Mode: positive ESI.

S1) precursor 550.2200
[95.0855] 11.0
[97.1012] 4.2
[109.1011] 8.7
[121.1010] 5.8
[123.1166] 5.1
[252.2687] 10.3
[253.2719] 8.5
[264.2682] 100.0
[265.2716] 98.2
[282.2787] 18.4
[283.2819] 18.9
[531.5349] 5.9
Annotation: Fragments with one fitting formula: 123.1166 C9H15+, 121.1010 C9H13+, 109.1011 C8H13+, 95.0855 C7H11+. Retention 59.5 min.

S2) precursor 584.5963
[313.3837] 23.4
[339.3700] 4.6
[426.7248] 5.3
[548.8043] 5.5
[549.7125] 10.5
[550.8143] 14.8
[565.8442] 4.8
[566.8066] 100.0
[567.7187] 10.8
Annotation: Best ion formula, uncertain: C37H78NO3+. This scan alone may not settle the call. Some main peaks are unassigned, so the spectrum may be mixed. Retention 59.9 min.

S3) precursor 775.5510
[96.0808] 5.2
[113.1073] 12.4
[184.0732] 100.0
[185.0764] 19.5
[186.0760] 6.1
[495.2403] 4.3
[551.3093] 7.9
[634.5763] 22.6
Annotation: Fragments with one fitting formula: 113.1073 C6H13N2+, 96.0808 C6H10N+. Retention 59.7 min.

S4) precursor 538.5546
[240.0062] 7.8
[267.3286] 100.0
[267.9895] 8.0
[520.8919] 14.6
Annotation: Best ion formula, uncertain: C35H72NO2+. Some main peaks are unassigned, so the spectrum may be mixed. Retention 59.9 min.

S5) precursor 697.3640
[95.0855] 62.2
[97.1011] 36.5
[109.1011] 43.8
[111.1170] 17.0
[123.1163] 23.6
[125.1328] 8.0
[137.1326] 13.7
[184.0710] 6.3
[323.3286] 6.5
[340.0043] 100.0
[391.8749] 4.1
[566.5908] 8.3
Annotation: Fragments with one fitting formula: 137.1326 C10H17+, 125.1328 C9H17+, 123.1163 C9H15+, 111.1170 C8H15+, 109.1011 C8H13+, 97.1011 C7H13+, 95.0855 C7H11+. Retention 60.0 min.

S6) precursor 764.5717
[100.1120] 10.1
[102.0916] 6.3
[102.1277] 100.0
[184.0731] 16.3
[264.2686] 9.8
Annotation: Fragments with one fitting formula: 102.1277 C6H16N+, 102.0916 C5H12NO+, 100.1120 C6H14N+. Retention 59.6 min.

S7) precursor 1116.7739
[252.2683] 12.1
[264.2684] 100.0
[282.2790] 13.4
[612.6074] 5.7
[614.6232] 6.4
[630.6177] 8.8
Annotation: Tentatively iGb3Cer d18:1/24:1, CCCCCCCCC=CCCCCCCCCCCCCCC(=O)NC(COC1OC(CO)C(OC2OC(CO)C(O)C(OC3OC(CO)C(O)C(O)C3O)C2O)C(O)C1O)C(O)C=CCCCCCCCCCCCCC or a related isomer (C60H111NO18, [M+H-H2O]+). Likely class: Sphingolipids. Confidence 0.51. Retention 59.9 min.
Assigned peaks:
630.6177 = C42H80NO2+
614.6232 = C42H80NO+
282.2790 = C18H36NO+
264.2684 = C18H34N+
252.2683 = C17H34N+

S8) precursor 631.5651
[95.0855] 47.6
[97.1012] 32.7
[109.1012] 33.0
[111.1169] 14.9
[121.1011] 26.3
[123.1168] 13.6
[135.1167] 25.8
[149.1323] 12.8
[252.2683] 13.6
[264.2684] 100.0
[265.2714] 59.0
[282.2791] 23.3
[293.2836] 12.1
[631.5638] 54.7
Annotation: Best ion formula, uncertain: C41H75O4+. This scan alone may not settle the call. Confidence 0.73. Retention 60.0 min.
Assigned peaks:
631.5638 = precursor
293.2836 = C20H37O+
149.1323 = C11H17+
135.1167 = C10H15+
123.1168 = C9H15+
121.1011 = C9H13+
111.1169 = C8H15+
109.1012 = C8H13+
97.1012 = C7H13+
95.0855 = C7H11+

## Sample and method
Sample origin: Homo sapiens
Instrument: LTQ Orbitrap Velos
Treatment: mock infection
Time: 24 h
Method: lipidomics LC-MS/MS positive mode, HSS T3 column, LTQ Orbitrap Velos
Material: primary human airway epithelial cells
Title: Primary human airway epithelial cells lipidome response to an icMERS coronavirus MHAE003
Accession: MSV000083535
